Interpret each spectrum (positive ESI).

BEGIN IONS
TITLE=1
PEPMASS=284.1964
69.006 2
70.066 50 C4H8N+
84.081 11 C5H10N+
86.097 100 C5H12N+ loss of C9H14N2O3
87.100 3
101.108 4
126.055 1
129.102 10 C6H13N2O+ loss of C8H13NO2
130.065 1
130.086 4 C6H12NO2+ loss of C8H14N2O
147.113 13 C6H15N2O2+ loss of C8H11NO
183.149 17 C10H19N2O+ loss of C4H7NO2
211.144 9 C11H19N2O2+ loss of C3H7NO
226.154 8 C11H20N3O2+ loss of C3H6O
228.156 6
244.165 56 C11H22N3O3+ loss of C3H4
245.169 4
284.198 3 precursor
END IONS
Ion C14H26N3O3+, likely [M+H]+ of C14H25N3O3; structure open. Likely class: Carboxylic acids and derivatives. Energy setting: 25.

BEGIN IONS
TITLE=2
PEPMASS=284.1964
70.066 44 C4H8N+
71.069 2
84.081 11 C5H10N+
86.097 100 C5H12N+ loss of C9H14N2O3
87.100 4
101.108 3
116.070 1
129.102 11 C6H13N2O+ loss of C8H13NO2
130.086 3
147.112 11 C6H15N2O2+ loss of C8H11NO
183.149 17 C10H19N2O+ loss of C4H7NO2
211.144 9 C11H19N2O2+ loss of C3H7NO
226.154 7 C11H20N3O2+ loss of C3H6O
228.155 6
244.165 56 C11H22N3O3+ loss of C3H4
245.168 3
267.114 2
284.198 4 precursor
END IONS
Ion C14H26N3O3+, likely [M+H]+ of C14H25N3O3; structure open. Likely class: Carboxylic acids and derivatives. Energy setting: 25.

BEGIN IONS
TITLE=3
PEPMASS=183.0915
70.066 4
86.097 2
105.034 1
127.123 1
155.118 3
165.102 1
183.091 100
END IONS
Low-mass fragments fit 86.097 C5H12N+. Possible markers: 86.097 (leucine or isoleucine immonium). No confident formula. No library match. Energy setting: 25.

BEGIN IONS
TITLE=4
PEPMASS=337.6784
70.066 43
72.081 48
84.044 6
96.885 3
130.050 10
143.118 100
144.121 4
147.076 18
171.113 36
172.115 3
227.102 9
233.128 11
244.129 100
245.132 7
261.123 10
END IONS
Low-mass fragments fit 130.050 C5H8NO3+, 84.044 C4H6NO+, 72.081 C4H10N+, 70.066 C4H8N+. Possible markers: 70.066 (proline immonium). No confident formula. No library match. Energy setting: 25.

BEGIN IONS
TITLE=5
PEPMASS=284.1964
70.066 39 C4H8N+
84.081 9 C5H10N+
86.097 100 C5H12N+ loss of C9H14N2O3
87.100 2
101.107 2
129.102 9 C6H13N2O+ loss of C8H13NO2
130.086 3
147.112 10 C6H15N2O2+ loss of C8H11NO
183.149 14 C10H19N2O+ loss of C4H7NO2
211.144 8 C11H19N2O2+ loss of C3H7NO
226.155 8 C11H20N3O2+ loss of C3H6O
228.156 5
244.165 55 C11H22N3O3+ loss of C3H4
245.169 5
284.197 6 precursor
END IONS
Ion C14H26N3O3+, likely [M+H]+ of C14H25N3O3; structure open. Likely class: Carboxylic acids and derivatives. Energy setting: 25.

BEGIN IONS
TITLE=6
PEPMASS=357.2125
68.001 5
70.066 57 C4H8N+
84.045 44 C4H6NO+
84.081 24 C5H10N+
86.097 100 C5H12N+
102.055 28 C4H8NO2+
115.087 17 C5H11N2O+
129.102 78 C6H13N2O+
130.050 23 C5H8NO3+
148.060 74 C5H10NO4+
183.149 9 C10H19N2O+ loss of C6H10N2O4
198.123 7 C9H16N3O2+ loss of C7H13NO3
226.118 52 C10H16N3O3+ loss of C6H13NO2
227.144 6
228.170 16 C11H22N3O2+ loss of C5H7NO3
261.144 14 C11H21N2O5+ loss of C5H8N2
339.203 15 C16H27N4O4+ loss of H2O
357.209 6 precursor
END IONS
Ion C16H29N4O5+, likely [M+H]+ of C16H28N4O5; structure open. Energy setting: 25.

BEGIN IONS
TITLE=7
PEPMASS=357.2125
67.933 12
70.066 82 C4H8N+
84.045 37 C4H6NO+
84.081 25 C5H10N+
86.097 100 C5H12N+
102.055 25 C4H8NO2+
115.087 16 C5H11N2O+
129.102 89 C6H13N2O+
130.050 20 C5H8NO3+
147.113 11 C6H15N2O2+
148.060 76 C5H10NO4+
183.149 20 C10H19N2O+ loss of C6H10N2O4
226.118 56 C10H16N3O3+ loss of C6H13NO2
228.171 22 C11H22N3O2+ loss of C5H7NO3
244.165 12 C11H22N3O3+ loss of C5H7NO2
261.143 16
339.202 18
357.211 17 precursor
END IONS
Ion C16H29N4O5+, likely [M+H]+ of C16H28N4O5; structure open. Energy setting: 25.

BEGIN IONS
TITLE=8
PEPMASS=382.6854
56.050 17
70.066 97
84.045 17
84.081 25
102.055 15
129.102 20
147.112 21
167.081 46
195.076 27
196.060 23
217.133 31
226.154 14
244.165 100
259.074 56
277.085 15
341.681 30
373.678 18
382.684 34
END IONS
Low-mass fragments fit 167.081 C8H11N2O2+, 147.112 C6H15N2O2+, 129.102 C6H13N2O+, 102.055 C4H8NO2+, 84.081 C5H10N+, 84.045 C4H6NO+, 70.066 C4H8N+. Possible markers: 84.081 (lysine or pipecolate immonium), 84.045 (glutamate or glutamine fragment), 70.066 (proline immonium). No confident formula. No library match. Energy setting: 25.

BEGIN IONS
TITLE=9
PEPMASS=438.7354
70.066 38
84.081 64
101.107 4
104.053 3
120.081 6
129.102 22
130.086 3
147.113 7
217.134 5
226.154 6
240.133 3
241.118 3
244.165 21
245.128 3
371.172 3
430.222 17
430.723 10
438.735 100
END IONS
Low-mass fragments fit 147.113 C6H15N2O2+, 129.102 C6H13N2O+, 120.081 C8H10N+, 101.107 C5H13N2+, 84.081 C5H10N+, 70.066 C4H8N+. Possible markers: 84.081 (lysine or pipecolate immonium), 70.066 (proline immonium). No confident formula. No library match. Energy setting: 25.

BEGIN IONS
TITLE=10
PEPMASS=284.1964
70.066 43 C4H8N+
84.081 11 C5H10N+
86.097 100 C5H12N+ loss of C9H14N2O3
87.100 3
101.108 3
115.087 1
129.102 10 C6H13N2O+ loss of C8H13NO2
130.065 2
130.086 4
147.113 11 C6H15N2O2+ loss of C8H11NO
183.149 15 C10H19N2O+ loss of C4H7NO2
184.152 1
211.144 9 C11H19N2O2+ loss of C3H7NO
226.154 7 C11H20N3O2+ loss of C3H6O
228.156 5
244.165 48 C11H22N3O3+ loss of C3H4
245.168 4
284.197 5 precursor
END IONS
Ion C14H26N3O3+, likely [M+H]+ of C14H25N3O3; structure open. Likely class: Carboxylic acids and derivatives. Energy setting: 25.

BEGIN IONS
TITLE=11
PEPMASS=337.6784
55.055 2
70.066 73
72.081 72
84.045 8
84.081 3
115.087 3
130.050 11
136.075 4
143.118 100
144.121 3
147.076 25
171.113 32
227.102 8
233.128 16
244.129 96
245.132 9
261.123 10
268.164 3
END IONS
Low-mass fragments fit 130.050 C5H8NO3+, 84.045 C4H6NO+, 72.081 C4H10N+, 70.066 C4H8N+. Possible markers: 70.066 (proline immonium). No confident formula. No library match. Energy setting: 25.

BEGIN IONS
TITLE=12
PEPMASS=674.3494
56.028 3
70.066 50 C4H8N+
72.081 2
74.929 2
130.050 3
136.076 3
143.118 4 C7H15N2O+
147.076 27 C5H11N2O3+
171.112 3
227.102 7
233.128 16 C13H17N2O2+
244.129 100 C10H18N3O4+
261.123 6 C14H17N2O3+
268.165 2
407.193 2
431.226 3
504.244 60 C24H34N5O7+ loss of C8H14N2O2
674.349 32 precursor
END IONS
Tentatively CC(N)C(=O)NC(C(=O)N1CCCC1C(=O)NC(Cc1ccc(O)cc1)C(=O)N1CCCC1C(=O)NC(CCC(N)=O)C(=O)O)C(C)C or a related isomer (C32H47N7O9, [M+H]+). Likely class: Carboxylic acids and derivatives. Energy setting: 25.
Structure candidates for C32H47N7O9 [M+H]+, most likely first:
- CC(N)C(=O)NC(C(=O)N1CCCC1C(=O)NC(Cc1ccc(O)cc1)C(=O)N1CCCC1C(=O)NC(CCC(N)=O)C(=O)O)C(C)C 0.55
- other 0.45

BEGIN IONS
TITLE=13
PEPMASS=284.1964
70.066 56 C4H8N+
84.081 10 C5H10N+
86.097 100 C5H12N+ loss of C9H14N2O3
87.100 3
96.885 1
101.108 3
129.102 12 C6H13N2O+ loss of C8H13NO2
130.065 2
130.086 4 C6H12NO2+ loss of C8H14N2O
147.113 14 C6H15N2O2+ loss of C8H11NO
183.149 19 C10H19N2O+ loss of C4H7NO2
211.144 8 C11H19N2O2+ loss of C3H7NO
226.155 7 C11H20N3O2+ loss of C3H6O
228.156 6
244.165 51 C11H22N3O3+ loss of C3H4
245.169 3
267.114 2
284.197 4 precursor
END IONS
Ion C14H26N3O3+, likely [M+H]+ of C14H25N3O3; structure open. Likely class: Carboxylic acids and derivatives. Energy setting: 25.

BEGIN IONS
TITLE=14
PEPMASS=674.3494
56.027 4
70.066 48 C4H8N+
72.081 2
74.928 2
130.050 3
136.076 2
143.118 4
147.076 24 C5H11N2O3+
171.113 3
227.102 6
233.128 15 C13H17N2O2+
244.129 100 C10H18N3O4+
261.123 6
268.165 2
403.234 2
431.226 5
504.244 77 C24H34N5O7+ loss of C8H14N2O2
674.349 44 precursor
END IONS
Tentatively CC(N)C(=O)NC(C(=O)N1CCCC1C(=O)NC(Cc1ccc(O)cc1)C(=O)N1CCCC1C(=O)NC(CCC(N)=O)C(=O)O)C(C)C or a related isomer (C32H47N7O9, [M+H]+). Energy setting: 25.
Structure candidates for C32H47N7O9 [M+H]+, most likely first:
- CC(N)C(=O)NC(C(=O)N1CCCC1C(=O)NC(Cc1ccc(O)cc1)C(=O)N1CCCC1C(=O)NC(CCC(N)=O)C(=O)O)C(C)C 0.51
- other 0.49

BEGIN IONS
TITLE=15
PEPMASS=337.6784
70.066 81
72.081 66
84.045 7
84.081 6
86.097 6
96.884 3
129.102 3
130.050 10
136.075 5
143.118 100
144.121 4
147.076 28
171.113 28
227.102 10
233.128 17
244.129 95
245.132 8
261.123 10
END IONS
Low-mass fragments fit 130.050 C5H8NO3+, 84.081 C5H10N+, 84.045 C4H6NO+. No confident formula. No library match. Energy setting: 25.
